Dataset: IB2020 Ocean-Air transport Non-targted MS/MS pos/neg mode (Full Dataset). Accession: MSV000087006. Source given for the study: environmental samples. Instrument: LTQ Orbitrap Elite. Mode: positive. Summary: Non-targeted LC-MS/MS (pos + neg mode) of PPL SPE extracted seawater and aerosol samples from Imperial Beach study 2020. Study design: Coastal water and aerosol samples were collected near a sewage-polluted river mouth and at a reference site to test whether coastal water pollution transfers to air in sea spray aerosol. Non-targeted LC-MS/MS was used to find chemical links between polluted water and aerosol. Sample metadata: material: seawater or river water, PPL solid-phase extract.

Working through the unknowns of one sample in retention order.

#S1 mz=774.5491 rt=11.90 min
774.5468(100) = C45H76NO9+ precursor;104.1064(17) = C5H14NO+;346.2711(12);132.1012(6) = C6H14NO2+;494.3026(4);662.3098(3);156.9902(2);105.0694(2) = C8H9+;324.3141(2);130.1144(2)
Assignment: Ion C45H76NO9+, likely [M+H]+ of C45H75NO9; structure open. This scan alone may not settle the call.

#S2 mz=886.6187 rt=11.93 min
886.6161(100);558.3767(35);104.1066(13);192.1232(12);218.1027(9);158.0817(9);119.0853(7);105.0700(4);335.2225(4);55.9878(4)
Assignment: By mass alone: 119.0853 C9H11+, 104.1066 C5H14NO+. Possible markers: 104.1066 (choline).

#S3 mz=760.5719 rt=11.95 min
760.5701(100) = C45H78NO8+ precursor;486.3776(11) = C27H52NO6+;192.1226(6) = C8H18NO4+;504.3315(6) = C29H46NO6+;104.1064(5) = C5H14NO+;313.2728(4) = C19H37O3+;487.3788(4);532.3608(2) = C31H50NO6+;505.3373(2);569.4460(2)
Assignment: Ion C45H78NO8+, likely [M+H]+ of C45H77NO8; structure open. This scan alone may not settle the call.
